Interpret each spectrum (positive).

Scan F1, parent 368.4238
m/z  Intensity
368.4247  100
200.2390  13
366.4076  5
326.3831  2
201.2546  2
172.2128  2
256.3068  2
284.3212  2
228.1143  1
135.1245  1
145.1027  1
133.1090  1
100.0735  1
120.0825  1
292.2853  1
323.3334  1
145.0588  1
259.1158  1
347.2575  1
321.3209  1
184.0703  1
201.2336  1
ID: Composition C25H54N+; not identified further. Eluted at 470 s.

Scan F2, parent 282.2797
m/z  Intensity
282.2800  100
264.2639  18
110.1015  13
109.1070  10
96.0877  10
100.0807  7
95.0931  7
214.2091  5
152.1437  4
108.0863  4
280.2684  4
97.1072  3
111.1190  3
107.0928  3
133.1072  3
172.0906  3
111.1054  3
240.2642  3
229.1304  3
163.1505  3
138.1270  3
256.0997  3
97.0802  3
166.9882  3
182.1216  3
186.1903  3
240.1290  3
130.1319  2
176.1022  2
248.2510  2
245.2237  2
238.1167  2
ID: Tentative composition C18H36NO+. Eluted at 484 s.

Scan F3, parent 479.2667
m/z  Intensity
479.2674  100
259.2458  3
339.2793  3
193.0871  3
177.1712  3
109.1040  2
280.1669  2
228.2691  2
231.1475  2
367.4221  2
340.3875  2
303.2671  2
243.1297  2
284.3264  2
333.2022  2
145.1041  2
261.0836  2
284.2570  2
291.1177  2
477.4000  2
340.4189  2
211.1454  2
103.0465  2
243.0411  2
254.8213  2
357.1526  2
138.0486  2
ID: Tentative composition C28H41NaO3P+. Another ion of the same compound would help confirm this. Eluted at 482 s.

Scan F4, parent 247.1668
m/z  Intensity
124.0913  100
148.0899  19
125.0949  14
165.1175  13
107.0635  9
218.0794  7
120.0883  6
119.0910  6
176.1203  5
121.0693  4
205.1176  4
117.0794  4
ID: Tentative composition C12H19N6+. A better scan would help confirm this. Some main peaks are unassigned, so the spectrum may be mixed. Eluted at 485 s.

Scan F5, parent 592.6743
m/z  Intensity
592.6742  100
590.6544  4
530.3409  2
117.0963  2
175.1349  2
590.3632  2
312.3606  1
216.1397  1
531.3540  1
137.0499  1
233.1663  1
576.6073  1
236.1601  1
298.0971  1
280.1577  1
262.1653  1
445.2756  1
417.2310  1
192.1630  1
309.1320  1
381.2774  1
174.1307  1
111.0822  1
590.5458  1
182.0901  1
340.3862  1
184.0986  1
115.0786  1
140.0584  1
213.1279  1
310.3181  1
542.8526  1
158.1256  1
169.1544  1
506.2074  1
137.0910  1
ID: Tentative composition C41H86N+. A better scan would help confirm this. Eluted at 459 s.

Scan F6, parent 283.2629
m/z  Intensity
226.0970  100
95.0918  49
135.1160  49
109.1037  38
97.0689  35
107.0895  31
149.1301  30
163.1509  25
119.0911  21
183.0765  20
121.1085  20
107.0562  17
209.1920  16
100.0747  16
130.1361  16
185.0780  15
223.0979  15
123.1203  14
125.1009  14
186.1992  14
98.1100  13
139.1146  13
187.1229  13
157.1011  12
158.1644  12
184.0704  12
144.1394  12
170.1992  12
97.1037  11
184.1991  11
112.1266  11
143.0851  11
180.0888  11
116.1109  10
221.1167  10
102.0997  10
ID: Tentative composition C18H35O2+. Some main peaks are unassigned, so the spectrum may be mixed. Eluted at 469 s.

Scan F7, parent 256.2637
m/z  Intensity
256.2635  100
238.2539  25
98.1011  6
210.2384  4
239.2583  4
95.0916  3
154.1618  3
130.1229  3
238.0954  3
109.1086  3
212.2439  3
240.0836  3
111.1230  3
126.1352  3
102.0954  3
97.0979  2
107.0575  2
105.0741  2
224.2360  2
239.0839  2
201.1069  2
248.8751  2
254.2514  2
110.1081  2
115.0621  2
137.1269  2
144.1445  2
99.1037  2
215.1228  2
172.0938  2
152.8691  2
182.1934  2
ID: Tentative composition C16H34NO+. Eluted at 479 s.

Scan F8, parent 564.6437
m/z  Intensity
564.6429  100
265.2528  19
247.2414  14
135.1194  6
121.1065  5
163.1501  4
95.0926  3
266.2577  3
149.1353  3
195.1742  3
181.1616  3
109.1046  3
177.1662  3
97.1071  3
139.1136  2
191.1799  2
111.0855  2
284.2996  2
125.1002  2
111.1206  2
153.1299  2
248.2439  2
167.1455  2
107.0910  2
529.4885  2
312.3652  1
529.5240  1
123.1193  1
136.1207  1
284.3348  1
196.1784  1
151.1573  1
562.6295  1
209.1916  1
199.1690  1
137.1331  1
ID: Tentative composition C39H82N+. A better scan would help confirm this. Eluted at 467 s.

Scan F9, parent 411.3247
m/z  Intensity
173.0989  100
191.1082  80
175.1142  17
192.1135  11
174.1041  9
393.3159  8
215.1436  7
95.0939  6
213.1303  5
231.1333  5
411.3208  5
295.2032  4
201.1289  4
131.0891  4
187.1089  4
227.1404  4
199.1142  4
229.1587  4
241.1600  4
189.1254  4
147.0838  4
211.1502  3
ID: Composition C28H43O2+; not identified further. A better scan would help confirm this. Some main peaks are unassigned, so the spectrum may be mixed. Eluted at 451 s.

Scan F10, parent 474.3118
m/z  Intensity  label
306.1252  100  C16H21NO3P+
362.1906  82  C20H29NO3P+
250.0648  22
363.1864  22
307.1263  18
251.0612  12
418.2412  11
174.0579  7
169.1994  6
291.1066  6
139.1110  6
146.0639  6
214.1253  6
474.3067  6
250.0317  5
326.3724  5
363.1397  5
257.2292  5  C19H29+
361.2434  5
368.2005  5
136.0643  5
179.0664  5
202.1094  5
321.1483  5
ID: Tentative composition C28H45NO3P+. A better scan would help confirm this. Eluted at 471 s.
Structure candidates for C28H44NO3P [M+H]+, most likely first: CC(C)(C)c1ccc(OP(N)(=O)Oc2ccc(C(C)(C)C)cc2C(C)(C)C)c(C(C)(C)C)c1 (in silico), p=11% | something else, p=89%

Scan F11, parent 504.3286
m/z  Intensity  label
504.3282  100  precursor
444.3041  51
236.1272  36  C11H19NNaO3+
254.1403  31  C13H20NO4+
190.1238  29  C12H16NO+
332.1859  25  C17H27NNaO4+
208.1300  19
445.3154  17  C25H44NNaO4+•
163.1169  14
392.1987  14
216.1001  12  C11H15NNaO2+
388.2389  11
218.1187  9  C13H16NO2+
303.1605  8  C16H24NaO4+
162.1305  7
249.1154  7
255.1358  6  C15H20NaO2+
330.1725  6
198.0608  5
275.1121  5  C13H18NNaO4+•
291.1049  5
100.0381  5  C2H7NNaO2+
189.1321  5
340.2866  5
189.0965  5
333.1822  5
175.0384  4  C8H8NaO3+
107.0438  4
247.0664  4
112.1128  4  C7H14N+
142.0991  4
284.3405  4
294.2256  4
389.2253  4
115.0856  4
307.1812  4
ID: Tentative composition C27H47NNaO6+. Eluted at 457 s.

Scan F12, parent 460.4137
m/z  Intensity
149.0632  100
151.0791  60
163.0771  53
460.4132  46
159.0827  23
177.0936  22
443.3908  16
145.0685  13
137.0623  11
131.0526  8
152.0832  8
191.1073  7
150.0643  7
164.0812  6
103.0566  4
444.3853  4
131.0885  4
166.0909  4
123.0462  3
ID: Tentative composition C30H54NO2+. Some main peaks are unassigned, so the spectrum may be mixed. Eluted at 467 s.

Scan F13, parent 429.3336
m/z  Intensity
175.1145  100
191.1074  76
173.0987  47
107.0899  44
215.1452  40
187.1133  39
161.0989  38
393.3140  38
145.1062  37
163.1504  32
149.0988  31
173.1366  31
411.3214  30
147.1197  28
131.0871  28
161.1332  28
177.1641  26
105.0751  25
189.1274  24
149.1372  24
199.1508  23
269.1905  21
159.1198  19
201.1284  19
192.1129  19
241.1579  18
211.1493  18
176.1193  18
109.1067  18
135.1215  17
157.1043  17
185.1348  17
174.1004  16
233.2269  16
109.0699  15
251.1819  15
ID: Mass differences fit 2 H2O to 393.3140. Small ions: 161.1332 C12H17+, 131.0871 C10H11+. Formula: undetermined. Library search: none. Eluted at 487 s.

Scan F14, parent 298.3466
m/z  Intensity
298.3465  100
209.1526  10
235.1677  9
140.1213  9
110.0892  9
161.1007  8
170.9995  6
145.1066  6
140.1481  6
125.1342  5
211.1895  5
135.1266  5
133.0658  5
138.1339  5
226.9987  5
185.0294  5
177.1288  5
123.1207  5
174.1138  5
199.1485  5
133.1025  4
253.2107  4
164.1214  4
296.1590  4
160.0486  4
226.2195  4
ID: Tentative composition C20H44N+. Eluted at 455 s.

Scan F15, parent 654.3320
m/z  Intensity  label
581.2418  100  C29H43O8P2+ loss of C4H11N
637.3033  52
525.1805  42  C25H35O8P2+
582.2448  27
337.0243  25
393.0866  19  C15H23O8P2+
638.3115  15
526.1786  11  C24H34NO8P2+
469.1268  9
394.0828  7  C14H22NO8P2+
639.3170  6
312.3650  5  C21H46N+
338.0297  5
239.0507  5
189.1608  5
583.2529  4
136.0539  4
581.1479  4
449.1519  4
584.2464  3
267.1241  3
637.4323  3
181.1978  3
268.1228  3
652.3774  3
140.0709  3
361.9904  3
580.1558  3
ID: Tentative composition C33H54NO8P2+. The call may need more than this one scan. Eluted at 453 s.
Structure candidates for C33H50O8P2 [M+NH4]+, most likely first: CC(C)(C)c1ccc(OP2(=O)OCC3(CO2)COP(=O)(Oc2ccc(C(C)(C)C)cc2C(C)(C)C)OC3)c(C(C)(C)C)c1, p=30% | something else, p=70%

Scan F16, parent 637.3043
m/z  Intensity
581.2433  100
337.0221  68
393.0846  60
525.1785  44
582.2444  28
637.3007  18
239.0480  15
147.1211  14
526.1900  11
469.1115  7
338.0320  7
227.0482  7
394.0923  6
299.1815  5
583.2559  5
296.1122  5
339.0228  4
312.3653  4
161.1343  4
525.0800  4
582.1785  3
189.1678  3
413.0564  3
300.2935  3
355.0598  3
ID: Tentative composition C33H51O8P2+. Eluted at 454 s.

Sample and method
Source: Trachymyrmex septentrionalis
MS platform: impact
Preparation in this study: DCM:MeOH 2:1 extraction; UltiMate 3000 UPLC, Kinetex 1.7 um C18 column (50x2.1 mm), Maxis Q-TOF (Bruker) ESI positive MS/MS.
Treatment: Trichoderma sp. JKS1921
Material: ant
Extract: dichloromethane-methanol 2:1
Dataset: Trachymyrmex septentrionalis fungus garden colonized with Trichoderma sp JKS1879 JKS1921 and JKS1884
